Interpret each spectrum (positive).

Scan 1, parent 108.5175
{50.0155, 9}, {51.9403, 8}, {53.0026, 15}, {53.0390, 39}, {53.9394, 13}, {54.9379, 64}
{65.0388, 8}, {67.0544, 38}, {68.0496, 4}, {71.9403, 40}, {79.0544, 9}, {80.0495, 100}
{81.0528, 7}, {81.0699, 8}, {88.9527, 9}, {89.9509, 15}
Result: Likely inorganic or metal-containing ion. Retention time: 15.3 min.

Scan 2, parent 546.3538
{60.0811, 12} <C3H10N+>, {71.0732, 9}, {86.0964, 24} <C5H12N+>, {104.1071, 100} <C5H14NO+>, {146.9821, 11} <C2H5NaO4P+>, {487.2806, 21} <C23H45NaO7P+ loss of C3H9N>
{546.3558, 26} <precursor>
Result: Ion C26H54NNaO7P+, likely [M+Na]+ of C26H54NO7P; structure open. Likely class: Glycerophospholipids. Retention time: 10.1 min.

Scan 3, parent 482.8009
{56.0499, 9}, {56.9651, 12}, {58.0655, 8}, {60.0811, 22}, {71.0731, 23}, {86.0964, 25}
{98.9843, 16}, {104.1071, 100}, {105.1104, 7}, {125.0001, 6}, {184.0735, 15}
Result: Fragments with one fitting formula: 104.1071 C5H14NO+, 86.0964 C5H12N+, 60.0811 C3H10N+, 58.0655 C3H8N+, 56.0499 C3H6N+. Retention time: 12.7 min.

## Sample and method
Sample origin: Homo sapiens
Mass spectrometer: Q Exactive
Sample: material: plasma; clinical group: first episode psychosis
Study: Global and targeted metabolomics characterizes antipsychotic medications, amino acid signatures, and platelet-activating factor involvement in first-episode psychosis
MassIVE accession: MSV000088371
